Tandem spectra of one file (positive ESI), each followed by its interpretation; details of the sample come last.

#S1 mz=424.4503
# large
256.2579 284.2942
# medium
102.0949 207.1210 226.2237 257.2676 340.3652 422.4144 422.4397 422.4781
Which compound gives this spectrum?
Best ion formula, uncertain: C28H58NO+. Much of the strong signal is not assigned to this ion. Retention 589 s.

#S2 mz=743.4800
# large
195.0041 741.5095
# medium
176.9914 [C3H7NaO5P+] 196.0067 523.4883 549.4967 550.5015
# small
197.0092 501.2673 739.4739
Annotation?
Best ion formula, uncertain: C38H73NaO10P+. Retention 596 s.

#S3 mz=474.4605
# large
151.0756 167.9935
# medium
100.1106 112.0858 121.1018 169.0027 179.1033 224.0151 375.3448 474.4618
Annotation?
Small ions: 121.1018 C9H13+. Retention 600 s.

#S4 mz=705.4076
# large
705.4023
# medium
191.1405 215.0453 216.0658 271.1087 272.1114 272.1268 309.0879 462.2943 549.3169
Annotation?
Unknown. Retention 607 s.

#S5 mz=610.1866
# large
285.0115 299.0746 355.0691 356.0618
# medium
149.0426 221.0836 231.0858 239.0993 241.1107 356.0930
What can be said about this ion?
Likely siloxane background ion. A better scan would help confirm this. Retention 611 s.

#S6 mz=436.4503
# large
354.3717 [C23H48NO+ (loss of C6H10)] 355.3735 436.4479 [C29H58NO+ precursor]
# medium
128.9250 153.1273 [C10H17O+] 242.2500 [C15H32NO+ (loss of C14H26)] 248.1197 354.3229 355.3329 356.3925
Identity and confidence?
Ion C29H58NO+, likely [M+H]+ of C29H57NO; structure open. Retention 615 s.

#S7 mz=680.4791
# large
495.2646 [C30H40O4P+ (loss of C12H27N)] 496.2814 551.3295 [C34H48O4P+ (loss of C8H19N)] 552.3273 [C33H47NO4P+ (loss of C9H20)] 607.3914 [C38H56O4P+ (loss of C4H11N)] 663.4604
# medium
167.9919 440.2154 608.4011 [C38H57O4P+•] 664.4517 [C41H63NO4P+ (loss of CH4)]
Identity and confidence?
Best ion formula, uncertain: C42H67NO4P+. Class: Organic phosphoric acids and derivatives. Retention 623 s.

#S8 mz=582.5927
# large
137.0595 [C8H9O2+] 282.2783 [C18H36NO+] 299.3024 347.3010
# medium
255.2516 281.2979 283.2811 300.3069 348.3100 541.4447
Identity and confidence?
Tentatively N-[2-(hexadecanoylamino)ethyl]octadecanamide, CCCCCCCCCCCCCCCCCC(=O)NCCNC(=O)CCCCCCCCCCCCCCC or a related isomer (C36H72N2O2, [M+NH4]+). A better scan would help confirm this. Retention 628 s.
Candidates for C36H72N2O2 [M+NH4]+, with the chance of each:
  52% N-[2-(hexadecanoylamino)ethyl]octadecanamide, CCCCCCCCCCCCCCCCCC(=O)NCCNC(=O)CCCCCCCCCCCCCCC
  48% other

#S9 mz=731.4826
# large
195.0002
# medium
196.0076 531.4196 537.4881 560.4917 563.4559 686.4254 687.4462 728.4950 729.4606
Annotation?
Best ion formula, uncertain: C37H73NaO10P+. Retention 629 s.

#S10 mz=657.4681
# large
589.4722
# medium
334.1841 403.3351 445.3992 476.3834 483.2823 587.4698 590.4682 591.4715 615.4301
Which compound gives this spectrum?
Ranked ion formulas (unconfirmed): C35H65N2O9+ (score 0.11, explains 83%). Retention 629 s.

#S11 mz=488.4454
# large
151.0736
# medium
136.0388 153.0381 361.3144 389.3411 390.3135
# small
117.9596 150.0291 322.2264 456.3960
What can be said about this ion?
Best ion formula, uncertain: C32H58NO2+. A better scan would help confirm this. Much of the strong signal is not assigned to this ion. Retention 630 s.

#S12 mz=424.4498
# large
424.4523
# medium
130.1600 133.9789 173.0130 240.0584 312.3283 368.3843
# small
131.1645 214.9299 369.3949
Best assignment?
Best ion formula, uncertain: C28H58NO+. Retention 631 s.

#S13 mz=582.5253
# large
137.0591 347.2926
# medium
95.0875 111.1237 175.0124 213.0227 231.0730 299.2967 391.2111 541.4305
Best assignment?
Ranked ion formulas (unconfirmed): C39H68NO2+ (score 0.54, explains 41%). The first would be C39H67NO2 as [M+H]+. Under C39H68NO2+: fragments: 347.2926 C23H39O2+, 299.2967 C19H39O2+, 137.0591 C8H9O2+. Retention 635 s.

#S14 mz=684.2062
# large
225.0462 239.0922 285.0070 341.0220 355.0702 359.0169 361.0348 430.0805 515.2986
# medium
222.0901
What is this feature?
Likely siloxane background ion. A better scan would help confirm this. Retention 648 s.

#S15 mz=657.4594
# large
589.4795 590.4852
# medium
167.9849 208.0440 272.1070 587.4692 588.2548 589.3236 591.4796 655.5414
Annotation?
Ranked ion formulas (unconfirmed): C35H66N2O7P+ (score 0.08, explains 64%). Retention 649 s.

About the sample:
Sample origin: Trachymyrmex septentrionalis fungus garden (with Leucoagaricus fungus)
Instrument: maXis
Method: UPLC C18 reversed phase, maXis Q-TOF, ESI positive
Setting: North Carolina (colony collection site)
Extract: dichloromethane-methanol 2:1
Health: healthy
Latitude and longitude as deposited: 34.39 N, 79.00 W
Material: fungus garden
Data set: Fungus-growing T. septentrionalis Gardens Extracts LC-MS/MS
Keywords: Trachymyrmex septentrionalis
Repository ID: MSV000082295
